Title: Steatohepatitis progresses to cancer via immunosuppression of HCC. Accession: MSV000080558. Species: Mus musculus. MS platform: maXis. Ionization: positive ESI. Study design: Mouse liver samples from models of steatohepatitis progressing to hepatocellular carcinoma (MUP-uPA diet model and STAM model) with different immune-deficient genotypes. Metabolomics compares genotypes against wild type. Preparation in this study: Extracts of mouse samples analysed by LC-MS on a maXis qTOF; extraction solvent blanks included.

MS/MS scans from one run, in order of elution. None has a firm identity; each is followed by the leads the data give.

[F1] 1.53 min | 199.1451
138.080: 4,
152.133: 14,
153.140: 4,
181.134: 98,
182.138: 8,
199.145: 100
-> Ion C10H19N2O2+, likely [M+H]+ of C10H18N2O2; structure open. A better scan would help confirm this. Confidence 0.75.
Peaks:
  m/z 181.134 C10H17N2O+ (loss of H2O)
  m/z 199.145 C10H19N2O2+ precursor

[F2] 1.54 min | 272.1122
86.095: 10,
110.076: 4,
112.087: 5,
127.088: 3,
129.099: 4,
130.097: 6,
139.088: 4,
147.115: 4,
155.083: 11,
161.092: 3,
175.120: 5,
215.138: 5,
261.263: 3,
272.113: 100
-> The ion is C10H19NNaO6+. Another ion of the same compound would help confirm this.

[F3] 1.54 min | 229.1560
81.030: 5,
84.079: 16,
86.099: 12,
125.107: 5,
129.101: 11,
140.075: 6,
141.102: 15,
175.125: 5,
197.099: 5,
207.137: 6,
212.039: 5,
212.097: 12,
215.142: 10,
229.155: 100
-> Best ion formula, uncertain: C11H21N2O3+. A better scan would help confirm this.

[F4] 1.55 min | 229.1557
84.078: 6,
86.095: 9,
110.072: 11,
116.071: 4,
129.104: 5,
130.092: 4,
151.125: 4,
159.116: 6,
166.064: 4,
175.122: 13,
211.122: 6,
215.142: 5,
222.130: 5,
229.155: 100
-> Best ion formula, uncertain: C11H21N2O3+. A better scan would help confirm this.

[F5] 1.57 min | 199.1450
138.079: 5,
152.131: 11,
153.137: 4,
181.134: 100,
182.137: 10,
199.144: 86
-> Ion C10H19N2O2+, likely [M+H]+ of C10H18N2O2; structure open. A better scan would help confirm this. Confidence 0.76.
Peaks:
  m/z 181.134 C10H17N2O+ (loss of H2O)
  m/z 199.144 C10H19N2O2+ precursor

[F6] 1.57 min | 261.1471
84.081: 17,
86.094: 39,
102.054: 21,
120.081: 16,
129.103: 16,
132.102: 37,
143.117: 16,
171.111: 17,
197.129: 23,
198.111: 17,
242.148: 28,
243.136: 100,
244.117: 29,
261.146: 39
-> Best ion formula, uncertain: C11H21N2O5+. A better scan would help confirm this.

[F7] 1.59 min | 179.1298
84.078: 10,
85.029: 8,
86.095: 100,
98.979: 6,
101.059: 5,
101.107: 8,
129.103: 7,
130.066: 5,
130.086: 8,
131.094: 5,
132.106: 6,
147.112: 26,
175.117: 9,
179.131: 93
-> Small ions: 101.107 C5H13N2+.

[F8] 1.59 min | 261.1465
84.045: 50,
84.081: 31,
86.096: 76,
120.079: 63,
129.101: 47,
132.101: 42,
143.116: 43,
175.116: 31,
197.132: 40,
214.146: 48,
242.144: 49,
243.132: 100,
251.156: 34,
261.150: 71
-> Tentative formulas, best first: C11H21N2O5+ (48% of fragment height). If right, neutral C11H20N2O5, [M+H]+. If C11H21N2O5+: main product ions: 243.132 C11H19N2O4+, 132.101 C6H14NO2+, 86.096 C5H12N+, 84.081 C5H10N+, 84.045 C4H6NO+.

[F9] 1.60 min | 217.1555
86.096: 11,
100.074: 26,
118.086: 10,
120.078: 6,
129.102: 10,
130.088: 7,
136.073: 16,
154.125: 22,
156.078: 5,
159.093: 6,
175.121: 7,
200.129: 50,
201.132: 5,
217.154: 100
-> Ion C10H21N2O3+, likely [M+H]+ of C10H20N2O3; structure open. A better scan would help confirm this. Confidence 0.76.
Peaks:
  m/z 86.096 C5H12N+ (loss of C5H9NO3)
  m/z 118.086 C5H12NO2+ (loss of C5H9NO)
  m/z 129.102 C6H13N2O+ (loss of C4H8O2)
  m/z 200.129 C10H18NO3+ (loss of NH3)
  m/z 217.154 C10H21N2O3+ precursor

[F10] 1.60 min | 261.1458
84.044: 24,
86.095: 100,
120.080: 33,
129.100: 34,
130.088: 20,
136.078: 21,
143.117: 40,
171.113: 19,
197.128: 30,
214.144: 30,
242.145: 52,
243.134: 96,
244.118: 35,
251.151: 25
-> Ion C11H21N2O5+, likely [M+H]+ of C11H20N2O5; structure open.

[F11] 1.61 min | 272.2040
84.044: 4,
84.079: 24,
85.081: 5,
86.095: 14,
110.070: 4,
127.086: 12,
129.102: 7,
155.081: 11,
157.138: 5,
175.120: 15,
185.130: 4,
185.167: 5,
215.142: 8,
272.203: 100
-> No annotation.

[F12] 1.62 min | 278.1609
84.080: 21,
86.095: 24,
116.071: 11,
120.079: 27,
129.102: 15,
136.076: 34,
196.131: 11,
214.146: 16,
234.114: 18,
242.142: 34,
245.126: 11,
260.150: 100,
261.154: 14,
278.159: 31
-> Ion C12H24NO6+, likely [M+H]+ of C12H23NO6; structure open. A better scan would help confirm this. Confidence 0.92.
Peaks:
  m/z 84.080 C5H10N+ (loss of C7H14O6)
  m/z 116.071 C5H10NO2+ (loss of C7H14O4)
  m/z 136.076 C8H10NO+ (loss of C4H14O5)
  m/z 260.150 C12H22NO5+ (loss of H2O)
  m/z 278.159 C12H24NO6+ precursor

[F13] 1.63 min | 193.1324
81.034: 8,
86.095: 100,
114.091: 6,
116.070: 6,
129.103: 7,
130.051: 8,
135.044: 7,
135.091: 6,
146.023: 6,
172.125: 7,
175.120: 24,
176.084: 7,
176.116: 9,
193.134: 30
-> Best ion formula, uncertain: C11H17N2O+. A better scan would help confirm this. Much of the strong signal is not assigned to this ion.

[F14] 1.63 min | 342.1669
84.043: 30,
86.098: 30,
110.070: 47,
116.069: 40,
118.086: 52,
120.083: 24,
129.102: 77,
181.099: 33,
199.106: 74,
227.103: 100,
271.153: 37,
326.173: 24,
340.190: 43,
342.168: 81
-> Best ion formula, uncertain: C15H24N3O6+. Confidence 0.57.
Structure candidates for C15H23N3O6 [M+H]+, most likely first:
  14% Pro-Glu-Pro, O=C(O)CCC(NC(=O)C1CCCN1)C(=O)N1CCCC1C(=O)O
  3% CN1CCCC1C(=O)NC(CC(=O)O)C(=O)N1CCCC1C(=O)O (in silico)
  83% not listed
Peaks:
  m/z 84.043 C4H6NO+
  m/z 118.086 C5H12NO2+
  m/z 129.102 C6H13N2O+
  m/z 199.106 C9H15N2O3+ (loss of C6H9NO3)
  m/z 227.103 C10H15N2O4+ (loss of C5H9NO2)
  m/z 271.153 C14H23O5+ (loss of CHN3O)
  m/z 342.168 C15H24N3O6+ precursor

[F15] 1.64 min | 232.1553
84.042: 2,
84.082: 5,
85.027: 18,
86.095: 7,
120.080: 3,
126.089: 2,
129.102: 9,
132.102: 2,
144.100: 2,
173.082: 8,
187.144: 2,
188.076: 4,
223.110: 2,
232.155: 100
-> The ion is C11H22NO4+.
